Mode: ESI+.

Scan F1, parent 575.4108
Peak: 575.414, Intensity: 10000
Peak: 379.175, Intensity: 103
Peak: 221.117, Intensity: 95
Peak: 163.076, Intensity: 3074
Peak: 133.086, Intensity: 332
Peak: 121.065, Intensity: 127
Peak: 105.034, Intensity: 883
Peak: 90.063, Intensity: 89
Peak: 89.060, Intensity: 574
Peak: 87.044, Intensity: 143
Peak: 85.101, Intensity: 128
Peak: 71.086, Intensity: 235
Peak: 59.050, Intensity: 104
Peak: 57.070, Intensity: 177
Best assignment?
Tentatively CCCCCCCCCCCCCOCCOCCOCCOCCOCCOCCOCCOCCO or a related isomer (C29H60O9, [M+Na]+). This ion alone may not settle the call. Estimated probability 0.51. Eluted at 4.5 min.
Assigned peaks: 575.414 C29H60NaO9+ (precursor); 163.076 C10H11O2+; 133.086 C6H13O3+; 121.065 C8H9O+; 105.034 C7H5O+; 89.060 C4H9O2+; 87.044 C4H7O2+; 85.101 C6H13+; 71.086 C5H11+; 57.070 C4H9+

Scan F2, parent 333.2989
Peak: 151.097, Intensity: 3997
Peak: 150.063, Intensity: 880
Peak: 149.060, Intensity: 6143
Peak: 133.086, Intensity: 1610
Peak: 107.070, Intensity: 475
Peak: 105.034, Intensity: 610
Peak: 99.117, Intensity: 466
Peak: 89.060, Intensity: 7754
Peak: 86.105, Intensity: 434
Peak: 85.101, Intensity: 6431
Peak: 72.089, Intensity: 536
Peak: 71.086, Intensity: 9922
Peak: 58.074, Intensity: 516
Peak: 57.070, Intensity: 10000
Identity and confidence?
Tentatively 2-[2-(2-tridecoxyethoxy)ethoxy]ethanol, CCCCCCCCCCCCCOCCOCCOCCO or a related isomer (C19H40O4, [M+H]+). Class: Organooxygen compounds. Estimated probability 0.64. Eluted at 4.6 min.
Assigned peaks: 151.097 C6H15O4+; 107.070 C4H11O3+; 99.117 C7H15+; 85.101 C6H13+; 71.086 C5H11+; 57.070 C4H9+
Possible structures for C19H40O4 [M+H]+ (probability): 2-[2-(2-tridecoxyethoxy)ethoxy]ethanol, CCCCCCCCCCCCCOCCOCCOCCO 0.64; 2-[2-[2-(11-methyldodecoxy)ethoxy]ethoxy]ethanol, CC(C)CCCCCCCCCCOCCOCCOCCO 0.04; other 0.32

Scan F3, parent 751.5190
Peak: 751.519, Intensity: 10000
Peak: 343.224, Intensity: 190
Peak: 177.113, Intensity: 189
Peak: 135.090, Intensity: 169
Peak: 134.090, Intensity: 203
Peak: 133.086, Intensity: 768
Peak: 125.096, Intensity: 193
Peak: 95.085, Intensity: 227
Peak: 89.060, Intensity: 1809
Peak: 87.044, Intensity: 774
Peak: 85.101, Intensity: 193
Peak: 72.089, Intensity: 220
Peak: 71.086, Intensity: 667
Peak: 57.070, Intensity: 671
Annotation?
Ion formula probably C37H76NaO13+. This ion alone may not settle the call. Estimated probability 0.51. Eluted at 4.6 min.
Assigned peaks: 751.519 C37H76NaO13+ (precursor); 177.113 C8H17O4+; 133.086 C6H13O3+; 125.096 C8H13O+; 95.085 C7H11+; 89.060 C4H9O2+; 87.044 C4H7O2+; 85.101 C6H13+; 71.086 C5H11+; 57.070 C4H9+

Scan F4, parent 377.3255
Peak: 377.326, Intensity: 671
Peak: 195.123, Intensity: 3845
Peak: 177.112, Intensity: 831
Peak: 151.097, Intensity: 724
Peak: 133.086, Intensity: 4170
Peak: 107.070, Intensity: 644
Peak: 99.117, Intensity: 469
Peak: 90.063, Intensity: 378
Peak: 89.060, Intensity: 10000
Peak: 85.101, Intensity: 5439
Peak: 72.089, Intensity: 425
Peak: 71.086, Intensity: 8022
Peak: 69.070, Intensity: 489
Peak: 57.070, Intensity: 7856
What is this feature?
Tentatively 2-[2-[2-(2-tridecoxyethoxy)ethoxy]ethoxy]ethanol, CCCCCCCCCCCCCOCCOCCOCCOCCO or a related isomer (C21H44O5, [M+H]+). Class: Organooxygen compounds. Estimated probability 0.58. Eluted at 4.6 min.
Assigned peaks: 377.326 C21H45O5+ (precursor); 195.123 C8H19O5+; 151.097 C6H15O4+; 107.070 C4H11O3+; 99.117 C7H15+; 85.101 C6H13+; 71.086 C5H11+; 69.070 C5H9+; 57.070 C4H9+
Possible structures for C21H44O5 [M+H]+ (probability): 2-[2-[2-(2-tridecoxyethoxy)ethoxy]ethoxy]ethanol, CCCCCCCCCCCCCOCCOCCOCCOCCO 0.58; other 0.42

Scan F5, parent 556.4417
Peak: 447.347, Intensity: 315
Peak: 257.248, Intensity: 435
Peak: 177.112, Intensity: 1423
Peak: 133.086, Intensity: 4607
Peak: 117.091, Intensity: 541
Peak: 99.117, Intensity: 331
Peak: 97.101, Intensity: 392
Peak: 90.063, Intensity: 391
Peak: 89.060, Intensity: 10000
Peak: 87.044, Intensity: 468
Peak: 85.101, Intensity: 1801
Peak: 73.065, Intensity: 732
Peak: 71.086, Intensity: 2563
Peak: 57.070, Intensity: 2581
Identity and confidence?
Likely Octaethylene glycol monododecyl ether, CCCCCCCCCCCCOCCOCCOCCOCCOCCOCCOCCOCCO or a close isomer (C28H58O9, [M+NH4]+). Class: Organooxygen compounds. Estimated probability 0.74. Eluted at 4.6 min.
Assigned peaks: 257.248 C16H33O2+; 177.112 C8H17O4+; 133.086 C6H13O3+; 117.091 C6H13O2+; 89.060 C4H9O2+; 87.044 C4H7O2+; 85.101 C6H13+; 73.065 C4H9O+; 71.086 C5H11+; 57.070 C4H9+
Possible structures for C28H58O9 [M+NH4]+ (probability): Octaethylene glycol monododecyl ether, CCCCCCCCCCCCOCCOCCOCCOCCOCCOCCOCCOCCO 0.74; other 0.26

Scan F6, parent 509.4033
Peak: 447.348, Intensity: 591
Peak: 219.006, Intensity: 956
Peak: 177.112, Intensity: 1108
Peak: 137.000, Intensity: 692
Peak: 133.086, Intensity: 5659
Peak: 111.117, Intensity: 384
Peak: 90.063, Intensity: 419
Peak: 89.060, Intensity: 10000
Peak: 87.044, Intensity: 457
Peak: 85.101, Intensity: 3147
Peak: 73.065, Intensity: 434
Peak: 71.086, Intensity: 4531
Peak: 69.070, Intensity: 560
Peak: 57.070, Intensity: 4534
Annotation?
Ion formula probably C27H57O8+. This ion alone may not settle the call. Estimated probability 0.57. Eluted at 4.6 min.
Assigned peaks: 87.044 C4H7O2+; 85.101 C6H13+; 73.065 C4H9O+; 71.086 C5H11+; 69.070 C5H9+; 57.070 C4H9+

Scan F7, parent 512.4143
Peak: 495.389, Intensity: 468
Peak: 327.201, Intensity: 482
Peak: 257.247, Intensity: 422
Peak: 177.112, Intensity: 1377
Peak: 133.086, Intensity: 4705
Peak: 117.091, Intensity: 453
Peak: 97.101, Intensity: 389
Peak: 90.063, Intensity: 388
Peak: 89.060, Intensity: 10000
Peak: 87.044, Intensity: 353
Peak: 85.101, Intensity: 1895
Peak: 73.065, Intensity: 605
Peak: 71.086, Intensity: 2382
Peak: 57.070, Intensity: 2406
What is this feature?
Tentatively Dodecylheptaglycol, CCCCCCCCCCCCOCCOCCOCCOCCOCCOCCOCCO or a related isomer (C26H54O8, [M+NH4]+). Estimated probability 0.54. Eluted at 4.6 min.
Assigned peaks: 495.389 C26H55O8+ (loss of NH3); 327.201 C14H31O8+; 257.247 C16H33O2+; 177.112 C8H17O4+; 133.086 C6H13O3+; 117.091 C6H13O2+; 89.060 C4H9O2+; 85.101 C6H13+; 73.065 C4H9O+; 71.086 C5H11+; 57.070 C4H9+
Possible structures for C26H54O8 [M+NH4]+ (probability): Dodecylheptaglycol, CCCCCCCCCCCCOCCOCCOCCOCCOCCOCCOCCO 0.54; other 0.46

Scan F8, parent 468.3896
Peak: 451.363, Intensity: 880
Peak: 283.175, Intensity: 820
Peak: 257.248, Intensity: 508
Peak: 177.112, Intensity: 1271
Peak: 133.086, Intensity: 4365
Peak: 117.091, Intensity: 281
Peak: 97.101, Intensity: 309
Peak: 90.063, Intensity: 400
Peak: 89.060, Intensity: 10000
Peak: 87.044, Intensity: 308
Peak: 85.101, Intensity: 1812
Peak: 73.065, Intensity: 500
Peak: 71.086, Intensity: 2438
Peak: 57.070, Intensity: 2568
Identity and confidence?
Tentatively Hexaethylene glycol monododecyl ether, CCCCCCCCCCCCOCCOCCOCCOCCOCCOCCO or a related isomer (C24H50O7, [M+NH4]+). Class: Organooxygen compounds. Estimated probability 0.57. Eluted at 4.6 min.
Assigned peaks: 451.363 C24H51O7+ (loss of NH3); 283.175 C12H27O7+; 257.248 C16H33O2+; 85.101 C6H13+; 73.065 C4H9O+; 71.086 C5H11+; 57.070 C4H9+
Possible structures for C24H50O7 [M+NH4]+ (probability): Hexaethylene glycol monododecyl ether, CCCCCCCCCCCCOCCOCCOCCOCCOCCOCCO 0.57; other 0.43

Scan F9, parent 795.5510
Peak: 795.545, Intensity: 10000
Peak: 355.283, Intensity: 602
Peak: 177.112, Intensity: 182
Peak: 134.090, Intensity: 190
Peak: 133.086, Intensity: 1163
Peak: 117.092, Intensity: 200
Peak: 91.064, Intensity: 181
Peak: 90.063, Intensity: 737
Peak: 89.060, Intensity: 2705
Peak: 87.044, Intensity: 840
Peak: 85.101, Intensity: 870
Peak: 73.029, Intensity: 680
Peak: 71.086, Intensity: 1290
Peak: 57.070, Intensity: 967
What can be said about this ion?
Low-mass fragments fit 133.086 C6H13O3+, 117.092 C6H13O2+, 89.060 C4H9O2+, 87.044 C4H7O2+, 85.101 C6H13+, 73.029 C3H5O2+, 71.086 C5H11+, 57.070 C4H9+. No confident formula. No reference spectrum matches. Eluted at 4.6 min.

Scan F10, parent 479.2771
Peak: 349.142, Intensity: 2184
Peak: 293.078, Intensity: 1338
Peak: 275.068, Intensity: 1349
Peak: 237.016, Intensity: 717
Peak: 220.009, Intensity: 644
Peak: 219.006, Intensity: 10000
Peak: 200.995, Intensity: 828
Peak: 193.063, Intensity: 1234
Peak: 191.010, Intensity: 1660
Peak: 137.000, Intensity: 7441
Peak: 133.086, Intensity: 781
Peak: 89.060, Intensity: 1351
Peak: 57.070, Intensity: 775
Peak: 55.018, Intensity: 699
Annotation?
Low-mass fragments fit 89.060 C4H9O2+, 57.070 C4H9+, 55.018 C3H3O+. Formula candidates: C23H44O8P+ 0.47. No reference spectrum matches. Eluted at 4.6 min.

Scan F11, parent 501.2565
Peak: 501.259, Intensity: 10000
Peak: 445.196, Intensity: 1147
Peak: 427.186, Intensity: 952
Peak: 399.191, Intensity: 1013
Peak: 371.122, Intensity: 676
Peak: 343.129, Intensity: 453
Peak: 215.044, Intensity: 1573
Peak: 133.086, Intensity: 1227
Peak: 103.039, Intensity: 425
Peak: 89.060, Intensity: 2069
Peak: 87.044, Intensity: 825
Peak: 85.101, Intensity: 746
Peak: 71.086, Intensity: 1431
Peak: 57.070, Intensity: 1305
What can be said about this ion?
Losses from the precursor: C4H8 to 445.196. Low-mass fragments fit 103.039 C4H7O3+, 89.060 C4H9O2+, 87.044 C4H7O2+, 85.101 C6H13+, 71.086 C5H11+, 57.070 C4H9+. No confident formula. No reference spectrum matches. Eluted at 4.6 min.

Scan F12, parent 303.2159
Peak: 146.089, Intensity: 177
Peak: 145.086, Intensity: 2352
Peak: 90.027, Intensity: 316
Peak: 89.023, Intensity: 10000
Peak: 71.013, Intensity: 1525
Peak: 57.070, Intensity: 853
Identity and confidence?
Tentatively dibutyl 2-butoxybutanedioate, CCCCOC(=O)CC(OCCCC)C(=O)OCCCC (C16H30O5, [M+H]+). Estimated probability 0.60. Eluted at 4.6 min.
Assigned peaks: 145.086 C7H13O3+; 89.023 C3H5O3+; 71.013 C3H3O2+; 57.070 C4H9+
Possible structures for C16H30O5 [M+H]+ (probability): dibutyl 2-butoxybutanedioate, CCCCOC(=O)CC(OCCCC)C(=O)OCCCC 0.60; bis(2-methylpropyl) 2-(2-methylpropoxy)butanedioate, CC(C)COC(=O)CC(OCC(C)C)C(=O)OCC(C)C 0.09; other 0.31

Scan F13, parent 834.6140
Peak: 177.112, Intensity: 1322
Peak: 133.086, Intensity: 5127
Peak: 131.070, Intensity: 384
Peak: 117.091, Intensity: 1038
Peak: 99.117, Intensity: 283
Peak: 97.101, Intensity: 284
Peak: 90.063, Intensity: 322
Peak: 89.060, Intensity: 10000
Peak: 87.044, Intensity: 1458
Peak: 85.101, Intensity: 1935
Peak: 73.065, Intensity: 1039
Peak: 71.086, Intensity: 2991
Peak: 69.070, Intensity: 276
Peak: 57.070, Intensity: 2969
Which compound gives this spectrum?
Ion C41H88NO15+, likely [M+NH4]+ of C41H84O15; structure open. Estimated probability 0.83. Eluted at 4.6 min.
Assigned peaks: 177.112 C8H17O4+; 133.086 C6H13O3+; 117.091 C6H13O2+; 89.060 C4H9O2+; 87.044 C4H7O2+; 85.101 C6H13+; 73.065 C4H9O+; 71.086 C5H11+; 57.070 C4H9+
Possible structures for C41H84O15 [M+NH4]+ (probability): CCCCCCCCCCCCCOCCOCCOCCOCCOCCOCCOCCOCCOCCOCCOCCOCCOCCOCCO 0.28; CC(C)CCCCCCCCCCOCCOCCOCCOCCOCCOCCOCCOCCOCCOCCOCCOCCOCCOCCO 0.06; other 0.66

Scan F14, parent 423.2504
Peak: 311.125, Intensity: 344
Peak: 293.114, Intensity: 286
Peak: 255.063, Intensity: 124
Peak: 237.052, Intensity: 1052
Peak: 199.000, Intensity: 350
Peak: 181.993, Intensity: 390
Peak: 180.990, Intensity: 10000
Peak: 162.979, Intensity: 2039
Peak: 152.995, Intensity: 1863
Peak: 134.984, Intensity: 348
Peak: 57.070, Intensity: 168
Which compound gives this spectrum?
Tentatively dibutyl 2-dibutoxyphosphorylbutanedioate, CCCCOC(=O)CC(C(=O)OCCCC)P(=O)(OCCCC)OCCCC (C20H39O7P, [M+H]+). Class: Organic phosphonic acids and derivatives. Estimated probability 0.64. Eluted at 4.6 min.
Assigned peaks: 237.052 C8H14O6P+; 180.990 C4H6O6P+; 162.979 C4H4O5P+; 152.995 C3H6O5P+
Possible structures for C20H39O7P [M+H]+ (probability): dibutyl 2-dibutoxyphosphorylbutanedioate, CCCCOC(=O)CC(C(=O)OCCCC)P(=O)(OCCCC)OCCCC 0.64; other 0.36

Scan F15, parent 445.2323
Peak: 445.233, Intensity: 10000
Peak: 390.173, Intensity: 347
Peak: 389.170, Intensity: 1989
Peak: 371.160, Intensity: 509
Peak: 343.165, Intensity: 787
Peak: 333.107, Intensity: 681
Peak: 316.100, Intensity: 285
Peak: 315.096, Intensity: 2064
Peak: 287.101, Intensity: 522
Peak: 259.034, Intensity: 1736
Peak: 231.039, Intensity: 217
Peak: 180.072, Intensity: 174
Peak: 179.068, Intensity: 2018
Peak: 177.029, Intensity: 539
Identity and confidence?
Tentatively dibutyl 2-dibutoxyphosphorylbutanedioate, CCCCOC(=O)CC(C(=O)OCCCC)P(=O)(OCCCC)OCCCC (C20H39O7P, [M+Na]+). Class: Organic phosphonic acids and derivatives. Estimated probability 0.54. Eluted at 4.6 min.
Assigned peaks: 445.233 C20H39NaO7P+ (precursor); 389.170 C16H31NaO7P+ (loss of C4H8); 371.160 C16H29NaO6P+ (loss of C4H10O); 343.165 C15H29NaO5P+; 333.107 C12H23NaO7P+; 315.096 C12H21NaO6P+; 287.101 C11H21NaO5P+; 259.034 C8H13NaO6P+; 231.039 C7H13NaO5P+; 179.068 C8H12NaO3+; 177.029 C4H11NaO4P+
Possible structures for C20H39O7P [M+Na]+ (probability): dibutyl 2-dibutoxyphosphorylbutanedioate, CCCCOC(=O)CC(C(=O)OCCCC)P(=O)(OCCCC)OCCCC 0.54; CC(C)COC(=O)CC(C(=O)OCC(C)C)P(=O)(OCC(C)C)OCC(C)C (in silico) 0.06; other 0.40

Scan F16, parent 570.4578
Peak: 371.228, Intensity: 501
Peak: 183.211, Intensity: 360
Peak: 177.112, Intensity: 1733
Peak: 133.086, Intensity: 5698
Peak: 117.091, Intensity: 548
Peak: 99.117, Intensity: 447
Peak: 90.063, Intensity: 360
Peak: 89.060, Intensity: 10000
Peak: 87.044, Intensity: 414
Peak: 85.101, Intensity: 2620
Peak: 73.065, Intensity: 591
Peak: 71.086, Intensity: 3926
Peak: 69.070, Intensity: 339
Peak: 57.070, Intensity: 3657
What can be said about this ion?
Tentatively CCCCCCCCCCCCCOCCOCCOCCOCCOCCOCCOCCOCCO or a related isomer (C29H60O9, [M+NH4]+). Class: Organooxygen compounds. Estimated probability 0.52. Eluted at 4.7 min.
Assigned peaks: 371.228 C16H35O9+; 177.112 C8H17O4+; 133.086 C6H13O3+; 117.091 C6H13O2+; 99.117 C7H15+; 89.060 C4H9O2+; 87.044 C4H7O2+; 85.101 C6H13+; 73.065 C4H9O+; 71.086 C5H11+; 57.070 C4H9+
Possible structures for C29H60O9 [M+NH4]+ (probability): CCCCCCCCCCCCCOCCOCCOCCOCCOCCOCCOCCOCCO 0.41; CC(C)CCCCCCCCCCOCCOCCOCCOCCOCCOCCOCCOCCO 0.10; other 0.49

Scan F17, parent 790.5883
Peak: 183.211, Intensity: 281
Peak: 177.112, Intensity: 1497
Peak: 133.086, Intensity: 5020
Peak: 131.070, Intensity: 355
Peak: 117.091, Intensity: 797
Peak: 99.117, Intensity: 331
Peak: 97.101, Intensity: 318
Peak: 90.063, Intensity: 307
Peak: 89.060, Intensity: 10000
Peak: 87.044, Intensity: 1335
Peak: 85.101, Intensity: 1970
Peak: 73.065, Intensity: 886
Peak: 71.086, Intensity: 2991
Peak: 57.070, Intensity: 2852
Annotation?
Ion C39H84NO14+, likely [M+NH4]+ of C39H80O14; structure open. Class: Organooxygen compounds. Estimated probability 0.90. Eluted at 4.7 min.
Assigned peaks: 177.112 C8H17O4+; 133.086 C6H13O3+; 117.091 C6H13O2+; 89.060 C4H9O2+; 87.044 C4H7O2+; 85.101 C6H13+; 73.065 C4H9O+; 71.086 C5H11+; 57.070 C4H9+
Possible structures for C39H80O14 [M+NH4]+ (probability): CCCCCCCCCCCCCOCCOCCOCCOCCOCCOCCOCCOCCOCCOCCOCCOCCOCCO 0.26; CC(C)CCCCCCCCCCOCCOCCOCCOCCOCCOCCOCCOCCOCCOCCOCCOCCOCCO 0.05; other 0.69

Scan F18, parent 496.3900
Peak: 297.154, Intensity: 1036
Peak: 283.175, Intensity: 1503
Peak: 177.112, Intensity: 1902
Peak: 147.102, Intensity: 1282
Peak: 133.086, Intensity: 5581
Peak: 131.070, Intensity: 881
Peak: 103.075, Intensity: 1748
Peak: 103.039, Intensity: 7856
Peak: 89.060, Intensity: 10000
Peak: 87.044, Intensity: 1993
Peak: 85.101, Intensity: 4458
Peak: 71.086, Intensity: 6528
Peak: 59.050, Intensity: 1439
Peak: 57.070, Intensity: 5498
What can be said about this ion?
Low-mass fragments fit 103.039 C4H7O3+, 89.060 C4H9O2+, 87.044 C4H7O2+, 85.101 C6H13+, 71.086 C5H11+, 59.050 C3H7O+, 57.070 C4H9+. No confident formula. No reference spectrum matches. Eluted at 4.7 min.

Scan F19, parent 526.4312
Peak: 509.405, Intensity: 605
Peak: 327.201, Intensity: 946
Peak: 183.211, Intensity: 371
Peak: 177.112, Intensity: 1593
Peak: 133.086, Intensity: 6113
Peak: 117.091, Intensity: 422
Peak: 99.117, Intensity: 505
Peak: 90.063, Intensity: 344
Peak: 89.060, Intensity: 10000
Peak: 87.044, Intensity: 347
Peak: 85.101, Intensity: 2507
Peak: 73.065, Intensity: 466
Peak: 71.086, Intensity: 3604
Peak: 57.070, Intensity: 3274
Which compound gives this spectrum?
Tentatively CCCCCCCCCCCCCOCCOCCOCCOCCOCCOCCOCCO or a related isomer (C27H56O8, [M+NH4]+). Class: Organooxygen compounds. Estimated probability 0.69. Eluted at 4.7 min.
Assigned peaks: 509.405 C27H57O8+ (loss of NH3); 327.201 C14H31O8+; 117.091 C6H13O2+; 99.117 C7H15+; 85.101 C6H13+; 73.065 C4H9O+; 71.086 C5H11+; 57.070 C4H9+
Possible structures for C27H56O8 [M+NH4]+ (probability): CCCCCCCCCCCCCOCCOCCOCCOCCOCCOCCOCCO 0.69; CC(C)CCCCCCCCCCOCCOCCOCCOCCOCCOCCOCCO 0.04; other 0.27

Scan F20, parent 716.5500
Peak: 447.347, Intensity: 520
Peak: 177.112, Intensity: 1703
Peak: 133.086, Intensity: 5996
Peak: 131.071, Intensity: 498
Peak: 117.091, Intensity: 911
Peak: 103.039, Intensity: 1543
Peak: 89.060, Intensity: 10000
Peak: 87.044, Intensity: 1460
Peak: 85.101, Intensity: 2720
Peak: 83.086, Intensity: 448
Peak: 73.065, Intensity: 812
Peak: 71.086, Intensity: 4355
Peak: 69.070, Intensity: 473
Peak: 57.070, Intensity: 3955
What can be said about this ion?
Tentatively CCCCCCCCCCCCCCOCCOCCOCCOCCOCCOCCOCCOCCOCCOCCOCCO or a related isomer (C36H74O12, [M+NH4]+). Estimated probability 0.56. Eluted at 4.7 min.
Assigned peaks: 177.112 C8H17O4+; 133.086 C6H13O3+; 131.071 C6H11O3+; 117.091 C6H13O2+; 103.039 C4H7O3+; 89.060 C4H9O2+; 87.044 C4H7O2+; 85.101 C6H13+; 83.086 C6H11+; 73.065 C4H9O+; 71.086 C5H11+; 69.070 C5H9+; 57.070 C4H9+
Possible structures for C36H74O12 [M+NH4]+ (probability): CCCCCCCCCCCCCCOCCOCCOCCOCCOCCOCCOCCOCCOCCOCCOCCO 0.56; other 0.44

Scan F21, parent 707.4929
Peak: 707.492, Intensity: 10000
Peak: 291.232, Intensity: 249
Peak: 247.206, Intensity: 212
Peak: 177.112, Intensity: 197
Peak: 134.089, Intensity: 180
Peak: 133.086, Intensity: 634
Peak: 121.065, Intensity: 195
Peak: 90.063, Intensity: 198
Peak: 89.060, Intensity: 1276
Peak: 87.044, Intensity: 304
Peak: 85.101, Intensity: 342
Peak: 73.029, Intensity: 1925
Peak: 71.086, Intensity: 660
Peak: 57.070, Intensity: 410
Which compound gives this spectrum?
Low-mass fragments fit 89.060 C4H9O2+, 87.044 C4H7O2+, 85.101 C6H13+, 73.029 C3H5O2+, 71.086 C5H11+, 57.070 C4H9+. Formula candidates: C37H71O12+ 0.31. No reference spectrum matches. Eluted at 4.7 min.

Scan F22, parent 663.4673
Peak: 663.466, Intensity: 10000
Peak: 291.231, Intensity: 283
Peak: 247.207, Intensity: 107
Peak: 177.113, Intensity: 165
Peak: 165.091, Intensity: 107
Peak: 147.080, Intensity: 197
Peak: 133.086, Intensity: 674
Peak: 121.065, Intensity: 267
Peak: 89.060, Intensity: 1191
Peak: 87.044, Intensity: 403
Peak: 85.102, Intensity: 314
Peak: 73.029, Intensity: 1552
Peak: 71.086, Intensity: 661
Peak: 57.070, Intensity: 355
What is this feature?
Tentatively C13-Alcohol-10-ethoxylate, CCCCCCCCCCCCCOCCOCCOCCOCCOCCOCCOCCOCCOCCOCCO or a related isomer (C33H68O11, [M+Na]+). Class: Organooxygen compounds. This ion alone may not settle the call. Estimated probability 0.55. Eluted at 4.7 min.
Assigned peaks: 663.466 C33H68NaO11+ (precursor); 247.207 C17H27O+; 177.113 C8H17O4+; 165.091 C10H13O2+; 147.080 C10H11O+; 133.086 C6H13O3+; 121.065 C8H9O+; 89.060 C4H9O2+; 87.044 C4H7O2+; 85.102 C6H13+; 73.029 C3H5O2+; 71.086 C5H11+; 57.070 C4H9+

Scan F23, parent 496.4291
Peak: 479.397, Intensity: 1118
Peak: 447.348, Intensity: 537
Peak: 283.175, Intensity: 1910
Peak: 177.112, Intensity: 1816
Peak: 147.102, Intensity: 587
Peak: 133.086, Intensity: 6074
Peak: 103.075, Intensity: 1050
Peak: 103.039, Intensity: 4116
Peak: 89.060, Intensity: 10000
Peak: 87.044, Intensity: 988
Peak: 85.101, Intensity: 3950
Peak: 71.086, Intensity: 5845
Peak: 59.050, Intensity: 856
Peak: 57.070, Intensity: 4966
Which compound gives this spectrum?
Low-mass fragments fit 103.039 C4H7O3+, 89.060 C4H9O2+, 87.044 C4H7O2+, 85.101 C6H13+, 71.086 C5H11+, 59.050 C3H7O+, 57.070 C4H9+. No confident formula. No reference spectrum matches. Eluted at 4.7 min.

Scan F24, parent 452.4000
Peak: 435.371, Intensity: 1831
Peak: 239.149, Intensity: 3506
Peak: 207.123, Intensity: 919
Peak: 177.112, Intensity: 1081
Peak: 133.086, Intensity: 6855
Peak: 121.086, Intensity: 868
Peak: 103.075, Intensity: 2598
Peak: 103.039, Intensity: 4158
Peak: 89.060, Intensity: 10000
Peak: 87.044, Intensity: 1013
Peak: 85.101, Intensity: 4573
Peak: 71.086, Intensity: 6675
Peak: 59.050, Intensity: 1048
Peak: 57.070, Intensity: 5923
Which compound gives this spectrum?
Low-mass fragments fit 121.086 C5H13O3+, 103.039 C4H7O3+, 89.060 C4H9O2+, 87.044 C4H7O2+, 85.101 C6H13+, 71.086 C5H11+, 59.050 C3H7O+, 57.070 C4H9+. No confident formula. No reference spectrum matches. Eluted at 4.7 min.

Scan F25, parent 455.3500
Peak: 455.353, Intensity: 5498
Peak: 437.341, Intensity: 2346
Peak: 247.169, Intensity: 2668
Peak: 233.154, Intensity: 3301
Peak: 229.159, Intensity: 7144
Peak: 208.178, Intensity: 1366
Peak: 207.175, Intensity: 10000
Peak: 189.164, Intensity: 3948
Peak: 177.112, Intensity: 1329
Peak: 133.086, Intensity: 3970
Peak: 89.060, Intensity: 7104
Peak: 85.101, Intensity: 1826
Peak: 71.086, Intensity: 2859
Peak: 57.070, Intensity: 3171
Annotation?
Ion formula probably C30H47O3+. This scan alone may not settle the call. Estimated probability 0.70. Eluted at 4.7 min.
Assigned peaks: 455.353 C30H47O3+ (precursor); 437.341 C30H45O2+ (loss of H2O); 247.169 C16H23O2+; 233.154 C15H21O2+; 229.159 C16H21O+; 207.175 C14H23O+; 189.164 C14H21+; 85.101 C6H13+; 71.086 C5H11+; 57.070 C4H9+

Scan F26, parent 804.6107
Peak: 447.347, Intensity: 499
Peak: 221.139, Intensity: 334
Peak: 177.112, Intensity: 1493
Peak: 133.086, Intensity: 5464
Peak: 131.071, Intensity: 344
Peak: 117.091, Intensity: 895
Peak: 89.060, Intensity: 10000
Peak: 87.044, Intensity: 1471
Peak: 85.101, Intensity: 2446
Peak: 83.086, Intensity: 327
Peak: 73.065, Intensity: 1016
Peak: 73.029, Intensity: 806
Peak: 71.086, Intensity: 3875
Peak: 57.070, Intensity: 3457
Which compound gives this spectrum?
Tentatively CCCCCCCCCCCCCCOCCOCCOCCOCCOCCOCCOCCOCCOCCOCCOCCOCCOCCO or a related isomer (C40H82O14, [M+NH4]+). Class: Organooxygen compounds. Estimated probability 0.52. Eluted at 4.8 min.
Assigned peaks: 177.112 C8H17O4+; 133.086 C6H13O3+; 117.091 C6H13O2+; 89.060 C4H9O2+; 87.044 C4H7O2+; 85.101 C6H13+; 73.065 C4H9O+; 73.029 C3H5O2+; 71.086 C5H11+; 57.070 C4H9+
Possible structures for C40H82O14 [M+NH4]+ (probability): CCCCCCCCCCCCCCOCCOCCOCCOCCOCCOCCOCCOCCOCCOCCOCCOCCOCCO 0.52; other 0.48

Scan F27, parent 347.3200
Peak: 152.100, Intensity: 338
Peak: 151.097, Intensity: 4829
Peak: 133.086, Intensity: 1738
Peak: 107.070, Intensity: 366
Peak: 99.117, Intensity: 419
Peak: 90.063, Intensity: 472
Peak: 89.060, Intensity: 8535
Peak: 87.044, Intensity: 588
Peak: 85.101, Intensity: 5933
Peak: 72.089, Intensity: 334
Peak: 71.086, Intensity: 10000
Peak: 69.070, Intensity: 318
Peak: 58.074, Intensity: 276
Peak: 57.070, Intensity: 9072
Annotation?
Low-mass fragments fit 89.060 C4H9O2+, 87.044 C4H7O2+, 85.101 C6H13+, 71.086 C5H11+, 57.070 C4H9+. No confident formula. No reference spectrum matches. Eluted at 4.8 min.

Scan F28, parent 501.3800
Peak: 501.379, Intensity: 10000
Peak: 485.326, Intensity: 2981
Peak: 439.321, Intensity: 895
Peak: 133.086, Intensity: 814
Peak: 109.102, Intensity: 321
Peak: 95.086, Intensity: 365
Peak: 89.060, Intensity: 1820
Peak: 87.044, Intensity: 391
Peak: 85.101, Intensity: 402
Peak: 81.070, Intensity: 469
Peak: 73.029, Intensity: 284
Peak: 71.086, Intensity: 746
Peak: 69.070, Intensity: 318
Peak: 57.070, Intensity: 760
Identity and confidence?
Ion formula probably C28H53O7+. This scan alone may not settle the call. Estimated probability 0.61. Eluted at 4.8 min.
Assigned peaks: 501.379 C28H53O7+ (precursor); 109.102 C8H13+; 95.086 C7H11+; 87.044 C4H7O2+; 85.101 C6H13+; 81.070 C6H9+; 73.029 C3H5O2+; 71.086 C5H11+; 69.070 C5H9+; 57.070 C4H9+

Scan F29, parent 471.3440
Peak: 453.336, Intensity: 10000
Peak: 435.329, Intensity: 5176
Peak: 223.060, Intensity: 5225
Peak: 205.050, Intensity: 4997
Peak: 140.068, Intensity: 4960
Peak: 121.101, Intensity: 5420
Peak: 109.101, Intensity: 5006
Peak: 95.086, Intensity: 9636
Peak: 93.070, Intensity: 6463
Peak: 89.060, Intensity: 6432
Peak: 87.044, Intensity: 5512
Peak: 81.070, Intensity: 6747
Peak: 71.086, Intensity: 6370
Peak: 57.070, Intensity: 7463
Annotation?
Ion formula probably C30H47O4+. This scan alone may not settle the call. Estimated probability 0.62. Eluted at 4.8 min.
Assigned peaks: 453.336 C30H45O3+ (loss of H2O); 205.050 C11H9O4+; 121.101 C9H13+; 109.101 C8H13+; 95.086 C7H11+; 93.070 C7H9+; 87.044 C4H7O2+; 81.070 C6H9+; 71.086 C5H11+; 57.070 C4H9+

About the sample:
Species: Homo sapiens
Mass spectrometer: Q Exactive
Time: day 2
Method: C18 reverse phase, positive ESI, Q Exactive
Extract: ethanol-water (9:1)
Material: oral cavity swab
Accession: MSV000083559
